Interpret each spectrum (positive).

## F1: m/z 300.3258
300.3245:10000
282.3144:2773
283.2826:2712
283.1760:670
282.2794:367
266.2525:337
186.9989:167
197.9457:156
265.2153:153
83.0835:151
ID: Losses from the precursor: H2O to 282.3144. C19H42NO+; most likely C19H41NO as [M+H]+. No structure assigned. RT = 162 s

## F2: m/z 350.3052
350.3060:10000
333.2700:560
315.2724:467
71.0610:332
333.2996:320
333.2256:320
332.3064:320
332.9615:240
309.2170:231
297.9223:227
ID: Ion formula probably C22H40NO2+. RT = 155 s

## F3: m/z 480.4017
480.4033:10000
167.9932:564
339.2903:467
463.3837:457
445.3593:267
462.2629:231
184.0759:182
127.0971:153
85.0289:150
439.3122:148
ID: Small ions: 85.0289 C4H5O2+. No confident formula. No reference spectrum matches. RT = 163 s

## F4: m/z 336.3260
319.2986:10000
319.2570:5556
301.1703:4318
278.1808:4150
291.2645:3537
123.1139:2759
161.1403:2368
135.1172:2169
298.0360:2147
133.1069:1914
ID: Losses from the precursor: NH3 to 319.2986. Small ions: 135.1172 C10H15+. No confident formula. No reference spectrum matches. RT = 162 s

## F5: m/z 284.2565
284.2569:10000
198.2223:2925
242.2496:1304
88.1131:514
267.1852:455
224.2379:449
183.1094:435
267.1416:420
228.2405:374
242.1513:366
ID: Ion formula C17H34NO2+; adduct and structure open. This scan alone may not settle the call. RT = 154 s

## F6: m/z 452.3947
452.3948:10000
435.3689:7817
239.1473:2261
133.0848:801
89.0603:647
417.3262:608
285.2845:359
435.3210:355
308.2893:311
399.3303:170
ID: Losses from the precursor: NH3 to 435.3689. Tentatively CCCCCCCCCCCCCCOCCOCCOCCOCCOCCO or a related isomer (C24H50O6, [M+NH4]+). Likely class: Organooxygen compounds. Estimated probability 0.62. RT = 158 s.
Ranked candidates for C24H50O6 [M+NH4]+: CCCCCCCCCCCCCCOCCOCCOCCOCCOCCO, p=62% | none of these, p=38%

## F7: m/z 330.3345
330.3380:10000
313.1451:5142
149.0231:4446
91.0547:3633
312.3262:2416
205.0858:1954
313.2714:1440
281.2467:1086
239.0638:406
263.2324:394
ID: Ion formula probably C20H44NO2+. RT = 154 s

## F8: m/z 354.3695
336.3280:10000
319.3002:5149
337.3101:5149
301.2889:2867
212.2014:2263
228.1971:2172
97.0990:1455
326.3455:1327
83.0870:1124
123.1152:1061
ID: No confident formula. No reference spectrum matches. RT = 160 s

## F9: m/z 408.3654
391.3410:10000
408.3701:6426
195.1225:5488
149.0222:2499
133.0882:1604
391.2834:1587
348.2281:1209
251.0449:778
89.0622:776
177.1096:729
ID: Tentatively 2-[2-[2-(2-tetradecoxyethoxy)ethoxy]ethoxy]ethanol, CCCCCCCCCCCCCCOCCOCCOCCOCCO or a related isomer (C22H46O5, [M+NH4]+). Likely class: Organooxygen compounds. Estimated probability 0.61. RT = 160 s.
Ranked candidates for C22H46O5 [M+NH4]+: 2-[2-[2-(2-tetradecoxyethoxy)ethoxy]ethoxy]ethanol, CCCCCCCCCCCCCCOCCOCCOCCOCCO, p=61% | none of these, p=39%

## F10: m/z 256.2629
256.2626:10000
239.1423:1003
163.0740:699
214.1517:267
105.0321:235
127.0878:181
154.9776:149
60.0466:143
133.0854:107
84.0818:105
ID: Ion formula probably C16H34NO+. RT = 164 s

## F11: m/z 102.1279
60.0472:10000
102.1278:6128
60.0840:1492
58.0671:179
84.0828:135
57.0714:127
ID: Ion formula probably C6H16N+. RT = 154 s

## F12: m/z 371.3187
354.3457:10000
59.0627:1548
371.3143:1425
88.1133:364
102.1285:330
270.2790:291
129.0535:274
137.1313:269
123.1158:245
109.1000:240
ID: Ion formula probably C22H43O4+. This scan alone may not settle the call. Some main peaks are unassigned, so the spectrum may be mixed. RT = 165 s

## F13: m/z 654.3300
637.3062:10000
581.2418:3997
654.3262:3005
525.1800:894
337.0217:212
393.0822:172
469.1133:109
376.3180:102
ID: Losses from the precursor: NH3 to 637.3062. [M+NH4]+ of C33H50O8P2; best candidate, uncertain: CC(C)(C)c1ccc(OP2(=O)OCC3(CO2)COP(=O)(Oc2ccc(C(C)(C)C)cc2C(C)(C)C)OC3)c(C(C)(C)C)c1. Estimated probability 0.63. RT = 156 s.
Ranked candidates for C33H50O8P2 [M+NH4]+: CC(C)(C)c1ccc(OP2(=O)OCC3(CO2)COP(=O)(Oc2ccc(C(C)(C)C)cc2C(C)(C)C)OC3)c(C(C)(C)C)c1, p=63% | none of these, p=37%

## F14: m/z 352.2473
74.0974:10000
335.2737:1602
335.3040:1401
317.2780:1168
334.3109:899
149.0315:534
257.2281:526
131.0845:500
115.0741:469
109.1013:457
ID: Small ions: 74.0974 C4H12N+. Ranked ion formulas (unconfirmed): C20H34NO4+ 0.62. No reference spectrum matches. RT = 159 s

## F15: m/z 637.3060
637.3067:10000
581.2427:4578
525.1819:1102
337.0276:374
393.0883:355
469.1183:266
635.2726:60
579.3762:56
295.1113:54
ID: Losses from the precursor: C4H8 to 581.2427. Ion formula probably C33H51O8P2+. Another ion of the same compound would help confirm this. Estimated probability 0.69. RT = 161 s

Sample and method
Organism or sample type: Mus musculus
Study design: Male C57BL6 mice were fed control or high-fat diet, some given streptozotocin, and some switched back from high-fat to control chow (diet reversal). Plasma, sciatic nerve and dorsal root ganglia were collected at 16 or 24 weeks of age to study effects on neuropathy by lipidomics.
Sample: material: dorsal root ganglia; time: 24 weeks of age; strain: C57BL/6; treatment: high-fat diet
Study: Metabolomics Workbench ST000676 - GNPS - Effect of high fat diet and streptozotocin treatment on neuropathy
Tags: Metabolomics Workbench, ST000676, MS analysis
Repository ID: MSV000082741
